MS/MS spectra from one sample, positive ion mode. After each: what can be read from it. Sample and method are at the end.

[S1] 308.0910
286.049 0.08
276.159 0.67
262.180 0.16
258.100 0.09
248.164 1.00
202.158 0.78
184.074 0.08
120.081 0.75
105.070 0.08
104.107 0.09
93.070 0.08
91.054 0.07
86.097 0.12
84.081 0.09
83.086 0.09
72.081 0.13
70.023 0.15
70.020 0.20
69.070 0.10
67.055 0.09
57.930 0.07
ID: Small ions: 105.070 C8H9+, 104.107 C5H14NO+, 93.070 C7H9+, 91.054 C7H7+, 86.097 C5H12N+, 84.081 C5H10N+, 83.086 C6H11+, 72.081 C4H10N+, 69.070 C5H9+, 67.055 C5H7+. Eluted at 4.1 min.

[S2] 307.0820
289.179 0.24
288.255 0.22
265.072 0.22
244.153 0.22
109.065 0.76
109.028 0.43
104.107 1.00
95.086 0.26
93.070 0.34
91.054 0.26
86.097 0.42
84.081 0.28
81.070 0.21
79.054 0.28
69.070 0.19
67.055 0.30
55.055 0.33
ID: Ion formula C16H11N4O3+; adduct and structure open. This scan alone may not settle the call. Eluted at 4.1 min.

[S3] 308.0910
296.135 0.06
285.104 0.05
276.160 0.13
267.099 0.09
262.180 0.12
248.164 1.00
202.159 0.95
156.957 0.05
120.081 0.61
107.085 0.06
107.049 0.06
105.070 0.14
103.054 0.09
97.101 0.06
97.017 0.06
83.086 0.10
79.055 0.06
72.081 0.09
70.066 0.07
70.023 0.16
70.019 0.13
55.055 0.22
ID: Small ions: 103.054 C8H7+, 97.101 C7H13+, 83.086 C6H11+, 79.055 C6H7+, 72.081 C4H10N+, 70.066 C4H8N+, 55.055 C4H7+. Eluted at 4.1 min.

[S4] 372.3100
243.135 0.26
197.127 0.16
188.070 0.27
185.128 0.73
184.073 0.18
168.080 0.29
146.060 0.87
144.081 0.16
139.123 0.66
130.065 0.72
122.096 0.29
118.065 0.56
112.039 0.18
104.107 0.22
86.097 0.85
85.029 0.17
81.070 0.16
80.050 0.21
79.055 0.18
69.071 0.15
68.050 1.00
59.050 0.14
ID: Ion formula probably C21H42NO4+. This scan alone may not settle the call. (p = 0.88). Eluted at 4.1 min.
Peaks:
- 59.050: C3H7O+
- 68.050: C4H6N+
- 69.071: C5H9+
- 79.055: C6H7+
- 80.050: C5H6N+
- 81.070: C6H9+
- 85.029: C4H5O2+
- 86.097: C5H12N+
- 104.107: C5H14NO+
- 112.039: C5H6NO2+
- 118.065: C8H8N+
- 122.096: C8H12N+
- 130.065: C9H8N+
- 144.081: C10H10N+

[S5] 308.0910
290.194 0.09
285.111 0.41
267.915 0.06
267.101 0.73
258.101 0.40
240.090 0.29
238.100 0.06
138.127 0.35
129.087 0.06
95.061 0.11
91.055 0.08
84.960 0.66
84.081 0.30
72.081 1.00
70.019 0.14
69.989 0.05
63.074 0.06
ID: Small ions: 95.061 C5H7N2+, 91.055 C7H7+, 84.081 C5H10N+, 72.081 C4H10N+. Often a marker: 84.081 (lysine or pipecolate immonium); isomers are possible. Eluted at 4.1 min.

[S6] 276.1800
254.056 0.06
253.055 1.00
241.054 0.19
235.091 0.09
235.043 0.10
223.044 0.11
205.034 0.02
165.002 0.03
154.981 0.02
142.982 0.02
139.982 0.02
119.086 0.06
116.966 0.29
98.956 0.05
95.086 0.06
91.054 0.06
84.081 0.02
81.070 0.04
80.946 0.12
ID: Small ions: 119.086 C9H11+, 95.086 C7H11+, 91.054 C7H7+. Eluted at 4.1 min.

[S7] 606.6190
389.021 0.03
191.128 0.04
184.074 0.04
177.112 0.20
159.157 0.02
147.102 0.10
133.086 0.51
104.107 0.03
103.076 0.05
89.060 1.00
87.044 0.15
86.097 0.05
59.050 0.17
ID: Small ions: 89.060 C4H9O2+, 87.044 C4H7O2+, 59.050 C3H7O+. Often a marker: 89.060 (polyethylene glycol unit); isomers are possible. Eluted at 4.1 min.

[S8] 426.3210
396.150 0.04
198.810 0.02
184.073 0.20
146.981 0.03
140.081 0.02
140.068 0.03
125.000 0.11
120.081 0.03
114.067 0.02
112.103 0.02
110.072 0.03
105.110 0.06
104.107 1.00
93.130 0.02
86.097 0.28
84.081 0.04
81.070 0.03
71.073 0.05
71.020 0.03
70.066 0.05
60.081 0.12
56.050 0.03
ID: Small ions: 104.107 C5H14NO+, 86.097 C5H12N+, 70.066 C4H8N+, 60.081 C3H10N+. Often a marker: 104.107 (choline); isomers are possible. Tentative formulas, best first: C24H44NO5+, score 0.70. Eluted at 4.1 min.

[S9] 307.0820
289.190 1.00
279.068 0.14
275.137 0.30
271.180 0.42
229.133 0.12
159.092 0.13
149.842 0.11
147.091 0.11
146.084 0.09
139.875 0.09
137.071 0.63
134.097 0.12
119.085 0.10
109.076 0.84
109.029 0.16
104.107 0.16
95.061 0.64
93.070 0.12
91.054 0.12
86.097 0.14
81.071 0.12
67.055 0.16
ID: Small ions: 134.097 C9H12N+, 109.076 C6H9N2+, 104.107 C5H14NO+, 95.061 C5H7N2+, 93.070 C7H9+, 91.054 C7H7+, 86.097 C5H12N+, 81.071 C6H9+, 67.055 C5H7+. Often a marker: 104.107 (choline); isomers are possible. Eluted at 4.1 min.

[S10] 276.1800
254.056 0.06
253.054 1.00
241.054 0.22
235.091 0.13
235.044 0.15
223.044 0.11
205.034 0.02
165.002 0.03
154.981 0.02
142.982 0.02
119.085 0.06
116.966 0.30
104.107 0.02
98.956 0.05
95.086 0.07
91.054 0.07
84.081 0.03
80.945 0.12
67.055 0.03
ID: Small ions: 95.086 C7H11+, 91.054 C7H7+. Eluted at 4.1 min.

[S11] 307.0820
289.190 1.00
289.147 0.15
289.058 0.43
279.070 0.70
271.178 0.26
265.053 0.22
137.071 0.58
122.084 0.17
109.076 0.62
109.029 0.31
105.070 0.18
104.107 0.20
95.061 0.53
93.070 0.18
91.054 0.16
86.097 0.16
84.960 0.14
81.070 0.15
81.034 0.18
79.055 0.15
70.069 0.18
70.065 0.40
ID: Small ions: 109.076 C6H9N2+, 105.070 C8H9+, 104.107 C5H14NO+, 95.061 C5H7N2+, 86.097 C5H12N+, 81.070 C6H9+, 79.055 C6H7+, 70.065 C4H8N+. Often a marker: 104.107 (choline), 86.097 (leucine or isoleucine immonium), 70.065 (proline immonium); isomers are possible. Eluted at 4.1 min.

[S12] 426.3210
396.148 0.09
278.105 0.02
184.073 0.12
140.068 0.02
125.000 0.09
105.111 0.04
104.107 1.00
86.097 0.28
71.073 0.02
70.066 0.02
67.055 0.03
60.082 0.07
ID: Small ions: 104.107 C5H14NO+, 86.097 C5H12N+, 60.082 C3H10N+. Often a marker: 104.107 (choline); isomers are possible. Eluted at 4.2 min.

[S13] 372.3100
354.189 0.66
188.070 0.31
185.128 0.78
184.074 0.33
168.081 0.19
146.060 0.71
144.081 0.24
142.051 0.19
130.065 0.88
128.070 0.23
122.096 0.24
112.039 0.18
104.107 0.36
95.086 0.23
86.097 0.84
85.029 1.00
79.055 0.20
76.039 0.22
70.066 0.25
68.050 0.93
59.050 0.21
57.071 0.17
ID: Tentative formulas, best first: C21H42NO4+, score 0.68. Under C21H42NO4+: fragments: 95.086 C7H11+, 85.029 C4H5O2+, 79.055 C6H7+, 59.050 C3H7O+, 57.071 C4H9+. Eluted at 4.1 min.

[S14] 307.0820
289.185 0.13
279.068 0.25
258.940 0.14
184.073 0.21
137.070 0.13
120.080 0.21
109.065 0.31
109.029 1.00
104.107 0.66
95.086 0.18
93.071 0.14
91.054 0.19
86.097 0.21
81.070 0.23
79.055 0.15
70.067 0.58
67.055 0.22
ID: Ion formula C16H11N4O3+; adduct and structure open. This scan alone may not settle the call. Eluted at 4.1 min.

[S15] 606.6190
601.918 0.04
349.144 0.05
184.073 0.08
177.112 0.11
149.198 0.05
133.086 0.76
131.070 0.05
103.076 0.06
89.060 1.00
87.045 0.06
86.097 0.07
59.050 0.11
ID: Small ions: 89.060 C4H9O2+, 87.045 C4H7O2+, 86.097 C5H12N+, 59.050 C3H7O+. Often a marker: 89.060 (polyethylene glycol unit); isomers are possible. Eluted at 4.1 min.

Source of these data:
Organism: Papio
Acquired on: Q Exactive
Preparation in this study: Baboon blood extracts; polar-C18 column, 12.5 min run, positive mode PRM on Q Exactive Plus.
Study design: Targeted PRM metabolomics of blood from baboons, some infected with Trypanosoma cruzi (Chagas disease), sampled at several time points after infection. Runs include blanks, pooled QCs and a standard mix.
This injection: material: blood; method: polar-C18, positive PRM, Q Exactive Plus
Dataset: Massive UTEP BB Pos PRM 04192019
